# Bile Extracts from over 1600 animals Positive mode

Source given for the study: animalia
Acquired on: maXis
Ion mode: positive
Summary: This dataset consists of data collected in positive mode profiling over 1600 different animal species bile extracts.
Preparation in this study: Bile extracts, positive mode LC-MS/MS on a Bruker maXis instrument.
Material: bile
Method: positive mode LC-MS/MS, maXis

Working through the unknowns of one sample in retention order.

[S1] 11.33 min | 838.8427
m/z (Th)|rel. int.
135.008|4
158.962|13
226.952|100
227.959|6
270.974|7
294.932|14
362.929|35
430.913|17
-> Reads as salt cluster ion (C12H8O20F6Na11+).

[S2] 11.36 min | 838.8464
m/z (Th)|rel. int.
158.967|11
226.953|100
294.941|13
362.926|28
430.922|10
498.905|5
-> Reads as salt cluster ion (C12H8O20F6Na11+).

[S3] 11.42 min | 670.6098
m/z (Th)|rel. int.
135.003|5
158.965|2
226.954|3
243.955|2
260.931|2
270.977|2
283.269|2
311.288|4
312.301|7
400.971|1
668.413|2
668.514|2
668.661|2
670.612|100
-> Tentative composition C44H80NO3+. This scan alone may not settle the call.

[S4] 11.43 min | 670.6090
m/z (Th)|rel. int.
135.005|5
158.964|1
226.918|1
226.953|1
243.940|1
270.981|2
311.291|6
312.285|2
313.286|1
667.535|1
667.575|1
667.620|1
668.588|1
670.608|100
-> Tentative composition C44H80NO3+. This scan alone may not settle the call.

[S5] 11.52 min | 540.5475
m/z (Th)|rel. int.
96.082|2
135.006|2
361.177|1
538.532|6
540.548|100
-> Likely inorganic or metal-containing ion. This scan alone may not settle the call.

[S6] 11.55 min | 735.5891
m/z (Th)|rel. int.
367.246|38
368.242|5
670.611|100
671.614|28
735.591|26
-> Tentative composition C46H80NaO5+. This scan alone may not settle the call. Much of the strong signal is not assigned to this ion.

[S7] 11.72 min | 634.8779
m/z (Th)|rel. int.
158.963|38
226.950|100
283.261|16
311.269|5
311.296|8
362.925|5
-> Likely inorganic or metal-containing ion.

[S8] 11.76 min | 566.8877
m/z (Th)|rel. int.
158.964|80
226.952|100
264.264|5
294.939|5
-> Likely inorganic or metal-containing ion.

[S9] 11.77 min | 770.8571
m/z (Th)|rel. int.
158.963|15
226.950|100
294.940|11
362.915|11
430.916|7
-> Reads as salt cluster ion (C11H7O18F6Na10+).

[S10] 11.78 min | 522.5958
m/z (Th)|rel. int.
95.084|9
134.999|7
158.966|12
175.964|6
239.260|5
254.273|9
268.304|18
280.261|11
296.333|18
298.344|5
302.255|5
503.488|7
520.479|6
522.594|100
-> Tentative composition C36H76N+.

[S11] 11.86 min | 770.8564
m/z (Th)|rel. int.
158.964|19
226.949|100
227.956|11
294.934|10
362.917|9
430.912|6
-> Reads as salt cluster ion (C11H7O18F6Na10+).

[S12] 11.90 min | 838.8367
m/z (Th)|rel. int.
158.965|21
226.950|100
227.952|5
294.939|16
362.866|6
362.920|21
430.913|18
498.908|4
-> Reads as salt cluster ion (C12H8O20F6Na11+).

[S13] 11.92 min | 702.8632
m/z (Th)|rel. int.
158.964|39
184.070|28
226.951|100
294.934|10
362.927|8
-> Reads as salt cluster ion (C7H14O21P2Na9+). This scan alone may not settle the call.

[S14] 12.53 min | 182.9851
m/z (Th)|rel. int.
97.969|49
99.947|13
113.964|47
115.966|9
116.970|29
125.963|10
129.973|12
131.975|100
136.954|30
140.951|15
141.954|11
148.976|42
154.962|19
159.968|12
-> Likely inorganic or metal-containing ion.

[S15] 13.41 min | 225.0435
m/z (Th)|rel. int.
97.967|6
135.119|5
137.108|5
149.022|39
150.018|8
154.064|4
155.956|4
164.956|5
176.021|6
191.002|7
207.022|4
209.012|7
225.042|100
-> Formula candidates: C8H9N4O2S+, score 0.20.
